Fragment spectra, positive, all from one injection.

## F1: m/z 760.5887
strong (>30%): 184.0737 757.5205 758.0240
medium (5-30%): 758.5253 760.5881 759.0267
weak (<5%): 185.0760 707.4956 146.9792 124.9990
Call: [M+H]+ of PC 34:1, C42H82NO8P. Some main peaks are unassigned, so the spectrum may be mixed. Elutes at 9.9 min.

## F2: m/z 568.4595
strong (>30%): 368.3535 [C23H46NO2+]
medium (5-30%): 311.2960 [C20H39O2+] 568.4601 [precursor] 369.3576 123.1155 [C9H15+] 310.3109 [C20H40NO+] 312.3022 282.2794 [C18H36NO+] 102.0908 [C5H12NO+]
weak (<5%): 394.3697 [C25H48NO2+] 370.3574 215.1290
Call: C33H62NO6+; most likely C33H61NO6 as [M+H]+. No structure assigned. Elutes at 8.5 min.
Candidates for C33H61NO6 [M+H]+, with the chance of each: 0.22 CCCCCCCCCCCCCCCCCC(=O)OCCN1C(C)(C)CC(OC(=O)CCC(=O)O)CC1(C)C (in silico); 0.78 other

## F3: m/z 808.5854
strong (>30%): 808.5851 [precursor] 146.9813 [C2H5NaO4P+] 625.5189 749.5118 [C41H75NaO8P+ (loss of C3H9N)]
medium (5-30%): 750.5166 603.5363 626.5220 184.0735 301.2120 [C18H30NaO2+] 751.5209 604.5397 627.5278 164.9910 [C2H7NaO5P+] 86.0969 [C5H12N+]
weak (<5%): 605.5532 [C39H73O4+] 746.5228 806.5903 628.5349 752.5231 147.9848 265.2537 569.5305
Call: Composition C44H84NNaO8P+; not identified further. Class: Glycerophospholipids. Elutes at 8.9 min.

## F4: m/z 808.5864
strong (>30%): 808.5877 [precursor] 146.9821 [C2H5NaO4P+] 749.5120 [C41H75NaO8P+ (loss of C3H9N)] 625.5190 603.5383 [C39H71O4+]
medium (5-30%): 750.5148 626.5224 604.5398 751.5148 184.0739 627.5294 86.0975 [C5H12N+] 605.5532 [C39H73O4+]
weak (<5%): 752.5323 265.2549 164.9930 467.2528 465.2406 805.5972 148.9871 628.5374 207.9997
Call: C44H84NNaO8P+; most likely C44H84NO8P as [M+Na]+. No structure assigned. Class: Glycerophospholipids. Elutes at 9.5 min.

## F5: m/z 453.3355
strong (>30%): 187.0365 [C9H8NaO3+]
medium (5-30%): 188.0401 453.3351 [precursor] 205.0468
weak (<5%): 90.9764
Call: Best ion formula, uncertain: C28H46NaO3+. Elutes at 10.6 min.
Candidates for C28H46O3 [M+Na]+, with the chance of each: 0.11 Cc1c(O)cc2c(c1C=O)OC(C)(CCCC(C)CCCC(C)CCCC(C)C)CC2; 0.10 Cc1cc(O)c(C=O)c2c1OC(C)(CCCC(C)CCCC(C)CCCC(C)C)CC2; 0.06 CC(=O)c1c(O)ccc2c1OC(C)(CCCC(C)CCCC(C)CCCC(C)C)CC2; 0.04 CC(=O)c1cc2c(cc1O)OC(C)(CCCC(C)CCCC(C)CCCC(C)C)CC2; 0.69 other

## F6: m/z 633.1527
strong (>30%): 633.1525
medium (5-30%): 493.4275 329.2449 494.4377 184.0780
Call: Likely siloxane background ion. A better scan would help confirm this. Elutes at 9.5 min.

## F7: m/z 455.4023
strong (>30%): 455.4007 [precursor] 335.3432 [C22H43N2+]
medium (5-30%): 121.0651 [C8H9O+] 336.3463
Call: Best ion formula, uncertain: C30H51N2O+. Elutes at 8.3 min.

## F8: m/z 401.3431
strong (>30%): 401.3424 [precursor]
medium (5-30%): 383.3331 [C27H43O+ (loss of H2O)] 365.3208 [C27H41+ (loss of 2 H2O)] 175.1127 [C12H15O+] 95.0860 [C7H11+] 133.1006 [C10H13+] 163.1120 [C11H15O+] 135.1177 [C10H15+] 109.1021 [C8H13+] 107.0854 [C8H11+] 145.1016 [C11H13+] 384.3389 229.1614 159.1169 [C12H15+] 173.1350 157.1042 177.1303 213.1651 [C16H21+] 125.0581 [C7H9O2+]
weak (<5%): 119.0814 211.1475 [C16H19+] 201.1269 [C14H17O+]
Call: C27H45O2+; most likely C27H44O2 as [M+H]+. No structure assigned. Elutes at 9.4 min.
Candidates for C27H44O2 [M+H]+, with the chance of each: 0.30 7-Oxocholesterol, CC(C)CCCC(C)C1CCC2C3C(=O)C=C4CC(O)CCC4(C)C3CCC12C; 0.07 CC(C)CCCC(C)C1CC(O)C2C3CC=C4CC(=O)CCC4(C)C3CCC12C; 0.07 CC(C)CCCC(C)C1CCC2C1(C)CCC1C3(C)CCC(O)CC3=CC3OC312; 0.06 alfacalcidol, C=C1C(=CC=C2CCCC3(C)C2CCC3C(C)CCCC(C)C)CC(O)CC1O; 0.04 CC(C)CCCC(C)C1CCC2C3CC(=O)C4C(=O)CCCC4(C)C3CCC12C; 0.46 other

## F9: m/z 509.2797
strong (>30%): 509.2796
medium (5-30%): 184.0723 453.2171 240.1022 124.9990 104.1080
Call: Precursor loses C4H8 to 453.2171. By mass alone: 104.1080 C5H14NO+. Possible markers: 104.1080 (choline). Elutes at 8.0 min.

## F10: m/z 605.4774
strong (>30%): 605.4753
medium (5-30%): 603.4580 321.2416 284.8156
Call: Best ion formula, uncertain: C37H65O6+. A better scan would help confirm this. Elutes at 10.8 min.

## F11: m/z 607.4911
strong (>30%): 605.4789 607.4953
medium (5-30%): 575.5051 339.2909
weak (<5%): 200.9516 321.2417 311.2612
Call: Best ion formula, uncertain: C37H67O6+. A better scan would help confirm this. Elutes at 10.8 min.

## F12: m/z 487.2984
strong (>30%): 375.1735 [C21H28O4P+] 319.1096 [C17H20O4P+] 263.0472
medium (5-30%): 376.1767 431.2362 [C25H36O4P+ (loss of C4H8)] 121.0658 [C8H9O+] 320.1128
weak (<5%): 393.1777 184.0727 264.0497 138.0929 432.2394
Call: [M+H]+ of C29H43O4P; best candidate, uncertain: CC(C)(C)c1cc2c(c(C(C)(C)C)c1)OP(=O)(O)Oc1c(cc(C(C)(C)C)cc1C(C)(C)C)C2. Elutes at 8.0 min.
Candidates for C29H43O4P [M+H]+, with the chance of each: 0.58 CC(C)(C)c1cc2c(c(C(C)(C)C)c1)OP(=O)(O)Oc1c(cc(C(C)(C)C)cc1C(C)(C)C)C2; 0.42 other

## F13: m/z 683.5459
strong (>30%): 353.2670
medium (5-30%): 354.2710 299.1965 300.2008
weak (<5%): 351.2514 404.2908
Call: Best ion formula, uncertain: C38H76NaO8+. Elutes at 8.3 min.

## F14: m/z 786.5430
strong (>30%): 184.0732 [C5H15NO4P+] 786.5419 [precursor]
medium (5-30%): 605.5493 [C39H73O4+] 185.0769
weak (<5%): 724.5045 [C44H71NO5P+ (loss of C2H6O2)] 146.9800 606.5538 783.5734 600.5082 578.7661 196.0854
Call: Best ion formula, uncertain: C46H77NO7P+. A better scan would help confirm this. Elutes at 10.1 min.

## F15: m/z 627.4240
strong (>30%): 559.4356 560.4413
medium (5-30%): 561.4376 624.0295 319.2220 [C18H32NaO3+] 299.1974 158.9630 293.2133 [C18H29O3+]
Call: C36H60NaO7+; most likely C36H60O7 as [M+Na]+. No structure assigned. A better scan would help confirm this. Elutes at 10.9 min.

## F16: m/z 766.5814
strong (>30%): 766.5810 [precursor]
medium (5-30%): 707.5032 [C41H72O7P+ (loss of C3H9N)] 533.4173 633.5151 184.0735 [C5H15NO4P+] 631.4976 226.9524 146.9812 708.5079
weak (<5%): 158.9631 279.2722 629.4689 634.5186
Call: Best ion formula, uncertain: C44H81NO7P+. A better scan would help confirm this. Elutes at 10.8 min.

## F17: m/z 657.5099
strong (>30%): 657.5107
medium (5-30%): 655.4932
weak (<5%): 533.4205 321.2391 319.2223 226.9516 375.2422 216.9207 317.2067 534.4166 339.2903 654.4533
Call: Best ion formula, uncertain: C39H70NaO6+. A better scan would help confirm this. Elutes at 10.9 min.

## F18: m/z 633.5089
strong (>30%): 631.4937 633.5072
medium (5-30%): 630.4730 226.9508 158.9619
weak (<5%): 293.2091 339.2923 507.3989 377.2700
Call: Best ion formula, uncertain: C39H69O6+. A better scan would help confirm this. Elutes at 10.8 min.

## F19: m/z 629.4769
strong (>30%): 629.4785 [precursor]
medium (5-30%): 293.2083 158.9646 90.9779 [C3NaO2+]
weak (<5%): 627.4581
Call: Best ion formula, uncertain: C37H66NaO6+. Elutes at 10.7 min.

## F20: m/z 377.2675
strong (>30%): 377.2653 [precursor]
medium (5-30%): 121.0646 [C8H9O+] 337.2056
weak (<5%): 149.0110 122.0652
Call: Likely the lipid MG 18:2 (C21H38O4, [M+Na]+). This ion alone may not settle the call. Elutes at 8.1 min.

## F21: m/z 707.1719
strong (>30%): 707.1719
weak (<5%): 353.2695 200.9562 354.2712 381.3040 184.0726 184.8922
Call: Likely siloxane background ion. A better scan would help confirm this. Elutes at 10.0 min.

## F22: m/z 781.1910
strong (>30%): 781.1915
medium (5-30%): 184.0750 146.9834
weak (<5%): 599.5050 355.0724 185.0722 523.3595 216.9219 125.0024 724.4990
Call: Likely siloxane background ion. A better scan would help confirm this. Elutes at 10.5 min.

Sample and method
Source given for the study: food metagenome
Instrument: maXis
Preparation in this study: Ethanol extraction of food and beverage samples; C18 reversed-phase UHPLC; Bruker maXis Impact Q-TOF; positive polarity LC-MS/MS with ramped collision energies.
Material: food and beverage
Method: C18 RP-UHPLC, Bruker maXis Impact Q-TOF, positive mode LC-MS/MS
Extract: ethanol
Project: Global Foodomics dataset 3500
